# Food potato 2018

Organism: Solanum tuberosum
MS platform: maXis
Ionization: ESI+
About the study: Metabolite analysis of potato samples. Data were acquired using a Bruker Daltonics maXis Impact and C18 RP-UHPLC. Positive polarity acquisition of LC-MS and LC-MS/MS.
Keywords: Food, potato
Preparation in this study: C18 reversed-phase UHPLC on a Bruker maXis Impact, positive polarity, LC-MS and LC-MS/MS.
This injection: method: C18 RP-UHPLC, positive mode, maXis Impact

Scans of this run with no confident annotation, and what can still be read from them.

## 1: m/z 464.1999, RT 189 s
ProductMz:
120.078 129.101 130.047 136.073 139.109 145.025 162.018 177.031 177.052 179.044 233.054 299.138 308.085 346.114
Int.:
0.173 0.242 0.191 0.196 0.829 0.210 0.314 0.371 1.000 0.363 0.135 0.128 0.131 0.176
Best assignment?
No formula scored well. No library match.

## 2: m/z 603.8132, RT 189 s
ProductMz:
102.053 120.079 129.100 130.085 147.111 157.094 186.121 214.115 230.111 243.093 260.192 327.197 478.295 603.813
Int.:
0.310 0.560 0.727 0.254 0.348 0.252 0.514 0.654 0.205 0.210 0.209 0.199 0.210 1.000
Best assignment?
Fragments with one fitting formula: 102.053 C4H8NO2+. No formula scored well. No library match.

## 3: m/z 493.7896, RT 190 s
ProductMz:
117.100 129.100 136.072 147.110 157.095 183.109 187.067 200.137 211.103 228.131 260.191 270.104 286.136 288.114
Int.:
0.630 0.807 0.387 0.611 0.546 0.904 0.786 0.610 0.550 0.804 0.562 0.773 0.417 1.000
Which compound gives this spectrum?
No formula scored well. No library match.

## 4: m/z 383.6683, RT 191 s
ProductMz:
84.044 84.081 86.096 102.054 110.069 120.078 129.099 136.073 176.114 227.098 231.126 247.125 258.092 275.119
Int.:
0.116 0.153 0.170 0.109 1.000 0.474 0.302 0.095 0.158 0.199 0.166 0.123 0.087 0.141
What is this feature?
Fragments with one fitting formula: 102.054 C4H8NO2+, 86.096 C5H12N+, 84.081 C5H10N+. No formula scored well. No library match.

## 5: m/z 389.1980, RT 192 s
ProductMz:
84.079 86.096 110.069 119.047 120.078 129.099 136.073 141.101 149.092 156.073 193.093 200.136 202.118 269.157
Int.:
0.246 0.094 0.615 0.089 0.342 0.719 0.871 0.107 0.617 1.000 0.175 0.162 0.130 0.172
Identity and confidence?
Fragments with one fitting formula: 86.096 C5H12N+, 84.079 C5H10N+. No formula scored well. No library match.

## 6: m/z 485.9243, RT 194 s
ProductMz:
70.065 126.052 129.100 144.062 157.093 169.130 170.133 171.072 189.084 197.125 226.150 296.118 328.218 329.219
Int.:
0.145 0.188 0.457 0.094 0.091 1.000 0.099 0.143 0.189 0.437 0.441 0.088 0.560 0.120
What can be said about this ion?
Fragments with one fitting formula: 70.065 C4H8N+. No formula scored well. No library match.

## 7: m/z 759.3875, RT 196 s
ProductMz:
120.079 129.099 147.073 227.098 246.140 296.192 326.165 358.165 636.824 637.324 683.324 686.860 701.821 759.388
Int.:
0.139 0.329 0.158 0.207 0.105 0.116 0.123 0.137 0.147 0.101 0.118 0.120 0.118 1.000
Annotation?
No formula scored well. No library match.

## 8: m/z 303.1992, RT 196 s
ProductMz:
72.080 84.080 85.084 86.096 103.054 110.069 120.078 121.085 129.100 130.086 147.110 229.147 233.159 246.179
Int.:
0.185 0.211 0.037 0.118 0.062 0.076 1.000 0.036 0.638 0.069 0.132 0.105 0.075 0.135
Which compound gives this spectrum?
Fragments with one fitting formula: 103.054 C8H7+, 86.096 C5H12N+, 84.080 C5H10N+, 72.080 C4H10N+. No formula scored well. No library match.

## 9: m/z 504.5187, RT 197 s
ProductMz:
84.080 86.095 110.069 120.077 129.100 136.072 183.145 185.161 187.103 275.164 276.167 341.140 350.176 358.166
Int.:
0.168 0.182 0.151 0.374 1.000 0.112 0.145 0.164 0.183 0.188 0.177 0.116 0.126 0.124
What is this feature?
Fragments with one fitting formula: 86.095 C5H12N+, 84.080 C5H10N+. No formula scored well. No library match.

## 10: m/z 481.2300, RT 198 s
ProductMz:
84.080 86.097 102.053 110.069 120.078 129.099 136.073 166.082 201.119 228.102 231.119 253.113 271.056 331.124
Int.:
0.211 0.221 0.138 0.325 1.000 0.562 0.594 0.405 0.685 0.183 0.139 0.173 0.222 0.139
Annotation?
Fragments with one fitting formula: 86.097 C5H12N+, 84.080 C5H10N+. No formula scored well. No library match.

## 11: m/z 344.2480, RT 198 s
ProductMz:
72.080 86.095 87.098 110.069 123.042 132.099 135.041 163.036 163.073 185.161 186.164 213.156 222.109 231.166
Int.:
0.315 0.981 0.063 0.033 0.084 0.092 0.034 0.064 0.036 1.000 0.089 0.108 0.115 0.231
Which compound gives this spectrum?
Fragments with one fitting formula: 86.095 C5H12N+, 72.080 C4H10N+. No formula scored well. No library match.

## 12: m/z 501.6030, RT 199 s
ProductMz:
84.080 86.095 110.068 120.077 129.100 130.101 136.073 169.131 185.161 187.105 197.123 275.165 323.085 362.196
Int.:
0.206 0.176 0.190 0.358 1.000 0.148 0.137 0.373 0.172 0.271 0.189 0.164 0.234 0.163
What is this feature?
Fragments with one fitting formula: 86.095 C5H12N+, 84.080 C5H10N+. No formula scored well. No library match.

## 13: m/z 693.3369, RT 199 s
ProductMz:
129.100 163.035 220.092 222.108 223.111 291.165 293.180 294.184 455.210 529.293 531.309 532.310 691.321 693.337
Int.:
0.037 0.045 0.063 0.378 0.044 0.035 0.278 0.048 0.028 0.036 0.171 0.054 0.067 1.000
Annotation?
Formula candidates: C38H49N2O10+ (score 0.21, explains 94%). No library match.

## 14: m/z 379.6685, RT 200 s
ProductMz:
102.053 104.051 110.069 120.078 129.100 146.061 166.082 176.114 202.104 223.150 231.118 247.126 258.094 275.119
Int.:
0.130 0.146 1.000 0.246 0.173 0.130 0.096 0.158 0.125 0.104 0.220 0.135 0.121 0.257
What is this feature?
No formula scored well. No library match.

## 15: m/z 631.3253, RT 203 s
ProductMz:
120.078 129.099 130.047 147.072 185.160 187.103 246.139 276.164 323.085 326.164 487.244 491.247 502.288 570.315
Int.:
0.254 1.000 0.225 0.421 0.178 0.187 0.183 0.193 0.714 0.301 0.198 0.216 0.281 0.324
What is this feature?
No formula scored well. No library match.
